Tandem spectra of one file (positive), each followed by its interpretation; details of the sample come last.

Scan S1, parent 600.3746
(565.338,634) "C31H49O9+ loss of H2O + NH3",(559.178,41),(509.276,36),(411.238,97) "C22H35O7+",(293.175,455) "C17H25O4+"
(273.170,155) "C14H25O5+",(265.180,43) "C16H25O3+",(237.112,999) "C13H17O4+",(219.102,47) "C13H15O3+",(209.117,345) "C12H17O3+"
(191.107,56) "C12H15O2+",(181.050,104) "C9H9O4+",(155.107,144) "C9H15O2+",(153.055,30),(137.096,78) "C9H13O+"
(135.080,21),(127.112,65) "C8H15O+",(109.101,509) "C8H13+",(99.044,29),(95.086,21)
(83.049,55) "C5H7O+",(81.070,23)
Annotation: Likely formula C31H50O10 ([M+NH4]+, ion C31H54NO10+). Estimated probability 0.84. Eluted at 10.1 min.

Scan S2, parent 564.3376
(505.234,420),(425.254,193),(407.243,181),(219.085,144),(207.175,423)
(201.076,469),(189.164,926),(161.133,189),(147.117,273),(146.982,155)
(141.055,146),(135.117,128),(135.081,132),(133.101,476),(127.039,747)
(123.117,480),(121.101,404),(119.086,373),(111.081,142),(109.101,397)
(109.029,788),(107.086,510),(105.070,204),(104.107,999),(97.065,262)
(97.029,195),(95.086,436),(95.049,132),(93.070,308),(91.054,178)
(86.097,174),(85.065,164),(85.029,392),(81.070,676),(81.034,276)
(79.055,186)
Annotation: Candidate ion formulas, none certain: C27H50NO11+ (95% of fragment height). If C27H50NO11+: assigned ions: 207.175 C14H23O+, 201.076 C9H13O5+, 189.164 C14H21+, 161.133 C12H17+, 147.117 C11H15+, 141.055 C7H9O3+, 135.117 C10H15+, 135.081 C9H11O+, 133.101 C10H13+, 127.039 C6H7O3+, 123.117 C9H15+, 121.101 C9H13+, 119.086 C9H11+, 111.081 C7H11O+, 109.101 C8H13+, 109.029 C6H5O2+, 107.086 C8H11+, 105.070 C8H9+, 97.065 C6H9O+, 97.029 C5H5O2+, 95.086 C7H11+, 95.049 C6H7O+, 93.070 C7H9+, 91.054 C7H7+, 85.065 C5H9O+, 85.029 C4H5O2+, 81.070 C6H9+, 81.034 C5H5O+, 79.055 C6H7+. Eluted at 9.6 min.

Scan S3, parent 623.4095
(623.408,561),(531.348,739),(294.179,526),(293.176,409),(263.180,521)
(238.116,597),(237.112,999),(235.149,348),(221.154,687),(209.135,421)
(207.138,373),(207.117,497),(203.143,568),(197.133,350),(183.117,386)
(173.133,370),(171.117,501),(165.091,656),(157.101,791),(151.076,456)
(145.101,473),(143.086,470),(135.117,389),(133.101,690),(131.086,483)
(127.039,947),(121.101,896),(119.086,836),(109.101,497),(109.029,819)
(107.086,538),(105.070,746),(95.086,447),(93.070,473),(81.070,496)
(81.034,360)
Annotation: Candidate ion formulas, none certain: C42H55O4+ (91% of fragment height); C34H59N2O6S+ (100% of fragment height). Top candidate: [M+H]+ of C42H54O4. If C42H55O4+: peaks explained: 531.348 C35H47O4+, 293.176 C17H25O4+, 263.180 C20H23+, 237.112 C13H17O4+, 235.149 C18H19+, 221.154 C14H21O2+, 207.138 C13H19O2+, 207.117 C16H15+, 203.143 C14H19O+, 197.133 C15H17+, 183.117 C14H15+, 173.133 C13H17+, 171.117 C13H15+, 165.091 C10H13O2+, 157.101 C12H13+, 151.076 C9H11O2+, 145.101 C11H13+, 143.086 C11H11+, 135.117 C10H15+, 133.101 C10H13+, 131.086 C10H11+, 127.039 C6H7O3+, 121.101 C9H13+, 119.086 C9H11+, 109.101 C8H13+, 109.029 C6H5O2+, 107.086 C8H11+, 105.070 C8H9+, 95.086 C7H11+, 93.070 C7H9+, 81.070 C6H9+, 81.034 C5H5O+. Eluted at 10.5 min.

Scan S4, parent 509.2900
(509.289,151) "C31H41O6+ precursor",(477.265,553) "C30H37O5+ loss of CH4O",(449.267,48),(435.254,999) "C28H35O4+ loss of C3H6O2",(423.254,32)
(421.201,38),(407.258,60) "C27H35O3+",(393.209,27),(381.331,89),(379.191,158) "C24H27O4+"
(351.198,45),(323.129,40) "C20H19O4+",(295.134,26),(175.112,36),(173.133,28)
(171.117,25),(169.101,38),(163.112,26),(161.097,30),(159.117,31)
(157.101,37),(137.096,34),(135.117,28),(133.102,37),(131.086,32)
(123.080,27),(119.086,64) "C9H11+",(117.070,25),(109.101,54) "C8H13+",(107.086,51) "C8H11+"
(105.070,27),(95.086,47) "C7H11+",(93.070,35),(91.894,34),(85.065,40) "C5H9O+"
(81.070,42) "C6H9+"
Annotation: Ion formula probably C31H41O6+. Estimated probability 0.72. Eluted at 10.7 min.

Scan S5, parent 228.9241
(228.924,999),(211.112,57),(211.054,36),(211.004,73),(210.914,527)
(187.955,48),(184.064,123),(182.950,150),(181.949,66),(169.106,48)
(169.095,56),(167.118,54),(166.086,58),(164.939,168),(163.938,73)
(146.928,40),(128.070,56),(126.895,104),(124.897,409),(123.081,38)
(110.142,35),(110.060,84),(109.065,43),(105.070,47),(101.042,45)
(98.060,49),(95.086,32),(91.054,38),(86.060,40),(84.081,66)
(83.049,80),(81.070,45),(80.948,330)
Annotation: Likely inorganic or metal-containing ion. Estimated probability 0.80. Eluted at 0.6 min.

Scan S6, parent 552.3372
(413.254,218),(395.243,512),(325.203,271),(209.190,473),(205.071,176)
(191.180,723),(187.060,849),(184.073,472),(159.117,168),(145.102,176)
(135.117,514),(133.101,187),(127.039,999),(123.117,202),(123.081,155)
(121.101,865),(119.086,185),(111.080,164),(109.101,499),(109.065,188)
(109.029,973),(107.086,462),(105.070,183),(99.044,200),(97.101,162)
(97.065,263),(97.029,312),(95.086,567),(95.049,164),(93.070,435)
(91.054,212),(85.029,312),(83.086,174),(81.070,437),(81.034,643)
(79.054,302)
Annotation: Low-mass fragments fit 159.117 C12H15+, 145.102 C11H13+, 135.117 C10H15+, 133.101 C10H13+, 127.039 C6H7O3+, 123.117 C9H15+, 123.081 C8H11O+, 121.101 C9H13+, 119.086 C9H11+, 111.080 C7H11O+, 109.101 C8H13+, 109.065 C7H9O+, 109.029 C6H5O2+, 107.086 C8H11+, 105.070 C8H9+, 99.044 C5H7O2+, 97.101 C7H13+, 97.065 C6H9O+, 97.029 C5H5O2+, 95.086 C7H11+, 95.049 C6H7O+, 93.070 C7H9+, 91.054 C7H7+, 85.029 C4H5O2+, 83.086 C6H11+, 81.070 C6H9+, 81.034 C5H5O+, 79.054 C6H7+. Possible markers: 91.054 (benzyl or tropylium). Candidate ion formulas, none certain: C30H50NO6S+ (96% of fragment height). Eluted at 9.8 min.

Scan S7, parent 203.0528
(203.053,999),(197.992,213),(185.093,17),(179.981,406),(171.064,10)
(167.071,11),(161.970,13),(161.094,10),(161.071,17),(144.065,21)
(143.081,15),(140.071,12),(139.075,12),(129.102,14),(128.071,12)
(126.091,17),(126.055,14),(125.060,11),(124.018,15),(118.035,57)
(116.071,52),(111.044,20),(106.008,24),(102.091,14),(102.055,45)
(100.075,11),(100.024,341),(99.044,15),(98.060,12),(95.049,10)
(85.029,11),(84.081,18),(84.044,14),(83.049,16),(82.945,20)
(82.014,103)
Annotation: Ion formula probably C6H12NaO6+. Eluted at 0.8 min.

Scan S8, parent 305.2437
(305.242,170) "C15H33N2O4+ precursor",(287.165,30),(287.131,26),(287.101,36),(273.124,75)
(259.132,29),(257.059,60),(245.154,22),(245.120,23),(227.105,21)
(200.165,490) "C11H22NO2+",(199.112,32),(157.101,30),(132.102,999) "C6H14NO2+",(114.091,71) "C6H12NO+"
(88.076,36)
Annotation: Ion formula probably C15H33N2O4+. Another ion of the same compound would help confirm this. Estimated probability 0.82. Eluted at 5.6 min.

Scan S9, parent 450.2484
(433.223,230) "C24H33O7+ loss of NH3",(415.242,224),(415.214,236),(401.196,237) "C23H29O6+ loss of CH7NO",(387.216,112) "C23H31O5+ loss of CH5NO2"
(383.185,196) "C23H27O5+ loss of CH9NO2",(373.203,107),(355.191,213) "C22H27O4+ loss of C2H9NO3",(341.175,111) "C21H25O4+",(337.180,118) "C22H25O3+"
(323.165,110) "C21H23O3+",(245.139,999) "C12H21O5+",(223.133,168) "C13H19O3+",(213.112,180) "C11H17O4+",(189.112,280) "C9H17O4+"
(175.097,196) "C8H15O4+",(173.096,109) "C12H13O+",(157.086,273) "C8H13O3+",(145.101,106) "C11H13+",(139.076,192) "C8H11O2+"
(135.081,207) "C9H11O+",(133.101,138) "C10H13+",(123.081,127) "C8H11O+",(121.101,124) "C9H13+",(121.065,125) "C8H9O+"
(119.086,131) "C9H11+",(111.081,341) "C7H11O+",(109.101,127) "C8H13+",(109.065,115) "C7H9O+",(107.086,161) "C8H11+"
(105.070,112) "C8H9+",(97.065,518) "C6H9O+",(95.086,153) "C7H11+",(93.070,142) "C7H9+",(83.086,258) "C6H11+"
(81.070,126) "C6H9+"
Annotation: Ion formula probably C24H36NO7+. Estimated probability 0.64. Eluted at 9.4 min.

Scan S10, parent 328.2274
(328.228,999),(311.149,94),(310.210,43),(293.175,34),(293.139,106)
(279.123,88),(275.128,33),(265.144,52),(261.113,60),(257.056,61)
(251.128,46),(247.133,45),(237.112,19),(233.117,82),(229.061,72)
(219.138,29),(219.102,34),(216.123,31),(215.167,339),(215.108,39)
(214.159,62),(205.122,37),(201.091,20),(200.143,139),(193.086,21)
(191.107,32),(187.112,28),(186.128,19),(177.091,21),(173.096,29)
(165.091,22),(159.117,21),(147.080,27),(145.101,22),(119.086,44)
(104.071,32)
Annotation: Ion formula C21H30NO2+; adduct and structure open. Eluted at 6.8 min.

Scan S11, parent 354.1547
(337.165,999),(337.128,869) "C17H21O7+ loss of NH3",(323.113,419) "C16H19O7+ loss of CH5N",(322.130,157) "C16H20NO6+ loss of CH4O",(319.191,174)
(319.154,967),(319.118,199) "C17H19O6+ loss of H2O + NH3",(309.134,345) "C16H21O6+ loss of CH3NO",(305.139,300),(305.103,146) "C16H17O6+ loss of CH7NO"
(301.144,343),(291.160,441),(291.124,204),(287.128,208),(277.143,220) "C16H21O4+ loss of CH3NO3"
(277.108,767) "C15H17O5+ loss of C2H7NO2",(273.149,402),(262.108,152) "C14H16NO4+ loss of C3H8O3",(259.133,331) "C16H19O3+ loss of CH5NO4",(259.097,221) "C15H15O4+ loss of C2H9NO3"
(249.112,144) "C14H17O4+",(245.154,227) "C16H21O2+",(241.123,175) "C16H17O2+",(231.138,239) "C15H19O2+",(231.102,265) "C14H15O3+"
(217.122,165) "C14H17O2+",(213.127,155) "C15H17O+",(213.092,151) "C14H13O2+",(203.107,245) "C13H15O2+",(187.112,152) "C13H15O+"
(175.112,234) "C12H15O+",(173.096,169) "C12H13O+",(171.117,154) "C13H15+",(159.117,176) "C12H15+",(157.101,171) "C12H13+"
(145.101,151) "C11H13+"
Annotation: Likely formula C17H20O7 ([M+NH4]+, ion C17H24NO7+). Estimated probability 0.96. Eluted at 6.6 min.

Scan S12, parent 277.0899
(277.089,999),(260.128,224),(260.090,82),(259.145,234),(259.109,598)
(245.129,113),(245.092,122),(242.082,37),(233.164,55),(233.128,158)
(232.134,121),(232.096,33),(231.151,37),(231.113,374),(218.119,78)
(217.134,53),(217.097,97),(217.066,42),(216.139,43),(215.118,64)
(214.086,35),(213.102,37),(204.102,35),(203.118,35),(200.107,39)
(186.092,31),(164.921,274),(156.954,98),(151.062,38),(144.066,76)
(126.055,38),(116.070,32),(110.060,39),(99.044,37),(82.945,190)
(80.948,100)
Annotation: Reads as calcium adduct ion (CaC9H21N2O3S+). Estimated probability 0.53. Eluted at 0.7 min.

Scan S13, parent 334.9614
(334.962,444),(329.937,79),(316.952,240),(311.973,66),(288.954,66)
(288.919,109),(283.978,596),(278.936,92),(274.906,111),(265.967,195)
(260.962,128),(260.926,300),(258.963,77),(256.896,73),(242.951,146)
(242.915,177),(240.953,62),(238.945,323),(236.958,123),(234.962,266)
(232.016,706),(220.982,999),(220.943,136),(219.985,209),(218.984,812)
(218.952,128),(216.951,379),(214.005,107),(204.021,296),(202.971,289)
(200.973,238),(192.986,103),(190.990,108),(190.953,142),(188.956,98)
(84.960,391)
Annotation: Likely inorganic or metal-containing ion. Estimated probability 0.65. Eluted at 0.6 min.

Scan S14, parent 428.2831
(383.234,141),(379.229,999) "C22H35O3S+ loss of CH7NO",(347.204,511) "C21H31O2S+ loss of C2H11NO2",(314.046,154),(302.727,158)
(301.157,179),(251.140,193),(248.150,192),(187.111,139) "C13H15O+",(185.133,178) "C14H17+"
(175.016,228),(173.133,182) "C13H17+",(159.117,172) "C12H15+",(153.074,284) "C9H13S+",(145.101,171) "C11H13+"
(145.068,368) "C7H13OS+",(137.097,165) "C9H13O+",(131.086,136) "C10H11+",(121.101,321) "C9H13+",(119.086,231) "C9H11+"
(117.070,306) "C9H9+",(115.058,489) "C6H11S+",(113.042,568) "C6H9S+",(111.026,131) "C6H7S+",(109.101,434) "C8H13+"
(107.086,324) "C8H11+",(97.101,141) "C7H13+",(95.086,300) "C7H11+",(93.070,348) "C7H9+",(91.055,173) "C7H7+"
(90.107,104),(85.065,190) "C5H9O+",(81.070,381) "C6H9+",(75.039,120)
Annotation: Ion formula probably C23H42NO4S+. Estimated probability 0.54. Eluted at 10.9 min.

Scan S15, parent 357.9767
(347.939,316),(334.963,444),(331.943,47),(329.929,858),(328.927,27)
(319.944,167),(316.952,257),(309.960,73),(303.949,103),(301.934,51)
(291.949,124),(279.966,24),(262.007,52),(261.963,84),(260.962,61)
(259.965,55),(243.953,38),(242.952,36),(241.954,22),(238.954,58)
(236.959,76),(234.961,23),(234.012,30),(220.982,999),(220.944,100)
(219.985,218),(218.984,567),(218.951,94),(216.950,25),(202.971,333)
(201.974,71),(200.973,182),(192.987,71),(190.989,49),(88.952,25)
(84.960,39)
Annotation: Likely inorganic or metal-containing ion. Estimated probability 0.80. Eluted at 0.6 min.

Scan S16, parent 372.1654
(355.176,115),(355.139,260) "C17H23O8+ loss of NH3",(337.165,286),(337.128,435) "C17H21O7+ loss of H2O + NH3",(336.245,99)
(334.238,999),(323.149,96),(323.113,266) "C16H19O7+ loss of CH7NO",(319.154,235),(319.118,173) "C17H19O6+ loss of 2 H2O + NH3"
(309.133,247) "C16H21O6+ loss of CH5NO2",(305.139,125),(305.102,219) "C16H17O6+ loss of CH9NO2",(295.118,129) "C15H19O6+ loss of C2H7NO2",(291.159,154)
(291.123,241) "C16H19O5+ loss of CH7NO3",(277.143,117) "C16H21O4+ loss of CH5NO4",(277.107,273) "C15H17O5+ loss of C2H9NO3",(273.149,114),(273.112,92) "C16H17O4+ loss of CH9NO4"
(263.128,140) "C15H19O4+",(263.092,96) "C14H15O5+",(259.133,154) "C16H19O3+",(259.097,190) "C15H15O4+",(249.113,164) "C14H17O4+"
(245.117,133) "C15H17O3+",(245.081,112) "C14H13O4+",(235.097,100) "C13H15O4+",(233.118,99) "C14H17O3+",(231.137,98) "C15H19O2+"
(231.102,209) "C14H15O3+",(217.122,120) "C14H17O2+",(217.087,145),(203.107,140) "C13H15O2+",(189.091,113) "C12H13O2+"
(145.101,93) "C11H13+"
Annotation: Likely formula C17H22O8 ([M+NH4]+, ion C17H26NO8+). Estimated probability 0.97. Eluted at 5.6 min.

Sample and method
Source given for the study: Ocean Environmental Samples
Mass spectrometer: Q Exactive
Sample: method: Q Exactive LC-MS
Title: 220420 PlumesBlooms EnvMetabOrbi
